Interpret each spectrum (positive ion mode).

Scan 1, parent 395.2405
395.2410 (999) [precursor] 377.2302 (61) [C20H34NaO5+ (loss of H2O)] 327.2276 (25) 327.1005 (35) 319.2249 (78) [C18H32NaO3+ (loss of C2H4O3)] 187.0582 (512) [C6H12NaO5+] 185.0425 (370) [C6H10NaO5+] 95.0856 (24) [C7H11+]
Interpretation: Best ion formula, uncertain: C20H36NaO6+. Observed at 21.6 min.

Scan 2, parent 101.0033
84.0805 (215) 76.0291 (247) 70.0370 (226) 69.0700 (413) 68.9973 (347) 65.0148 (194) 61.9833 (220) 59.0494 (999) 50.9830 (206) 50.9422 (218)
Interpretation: Unknown. Observed at 21.5 min.

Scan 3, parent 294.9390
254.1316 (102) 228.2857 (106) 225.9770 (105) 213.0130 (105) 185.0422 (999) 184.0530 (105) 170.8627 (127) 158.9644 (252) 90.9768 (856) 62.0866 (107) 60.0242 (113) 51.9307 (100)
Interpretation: Reads as salt cluster ion (C4H4O8Na5+). Observed at 21.5 min.

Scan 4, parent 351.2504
351.2508 (322) [precursor] 185.1540 (393) [C11H21O2+ (loss of C8H15NaO2)] 143.0318 (999) [C4H8NaO4+] 127.1120 (56) [C8H15O+]
Interpretation: [M+Na]+ of C19H36O4; best candidate, uncertain: 2-octanoyloxypropyl octanoate, CCCCCCCC(=O)OCC(C)OC(=O)CCCCCCC. Observed at 21.5 min.

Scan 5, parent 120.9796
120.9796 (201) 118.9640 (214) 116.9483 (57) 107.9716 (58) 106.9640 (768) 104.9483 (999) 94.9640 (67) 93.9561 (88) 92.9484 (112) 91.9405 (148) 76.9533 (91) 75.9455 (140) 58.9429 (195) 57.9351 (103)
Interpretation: Reads as inorganic or metal-containing ion. Observed at 21.4 min.

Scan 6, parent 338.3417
338.3420 (543) [precursor] 321.3157 (260) [C22H41O+ (loss of NH3)] 303.3051 (432) [C22H39+ (loss of H2O + NH3)] 163.1483 (248) [C12H19+ (loss of C10H25NO)] 149.1328 (358) [C11H17+ (loss of C11H27NO)] 135.1170 (443) [C10H15+] 128.1072 (269) [C7H14NO+] 123.1170 (225) [C9H15+] 121.1015 (400) [C9H13+] 114.0916 (365) [C6H12NO+] 111.1170 (520) [C8H15+] 111.0808 (270) [C7H11O+] 109.1014 (398) [C8H13+] 100.0759 (305) [C5H10NO+] 97.1014 (871) [C7H13+] 95.0858 (613) [C7H11+] 85.1014 (271) [C6H13+] 83.0857 (999) [C6H11+] 81.0701 (528) [C6H9+] 71.0857 (467) [C5H11+] 69.0701 (812) [C5H9+] 57.0702 (601) [C4H9+]
Interpretation: Likely formula C22H43NO ([M+H]+, ion C22H44NO+). Observed at 21.4 min.

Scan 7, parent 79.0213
79.0213 (999) [precursor] 63.9979 (643) 62.0187 (54) 61.0109 (222) [C2H5S+ (loss of H2O)]
Interpretation: C2H6OS, seen as [M+H]+; assigned to Dimethyl sulfoxide, C[S+](C)[O-]. Observed at 21.4 min.
Candidates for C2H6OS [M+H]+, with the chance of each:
  Dimethyl sulfoxide, C[S+](C)[O-]: 90%
  not listed: 10%

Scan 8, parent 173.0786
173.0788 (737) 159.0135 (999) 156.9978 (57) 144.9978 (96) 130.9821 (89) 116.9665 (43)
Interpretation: Best ion formula, uncertain: C6H14NaO4+. This ion alone may not settle the call. Observed at 21.6 min.

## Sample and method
Instrument: Q Exactive HF
Study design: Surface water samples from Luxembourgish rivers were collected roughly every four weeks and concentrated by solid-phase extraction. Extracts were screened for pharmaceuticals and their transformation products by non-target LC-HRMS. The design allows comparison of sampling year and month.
Material: river surface water
Setting: river, Luxembourg monitoring
Extract: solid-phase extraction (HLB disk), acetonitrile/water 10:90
Method: LC-HRMS Q Exactive HF, positive mode
Data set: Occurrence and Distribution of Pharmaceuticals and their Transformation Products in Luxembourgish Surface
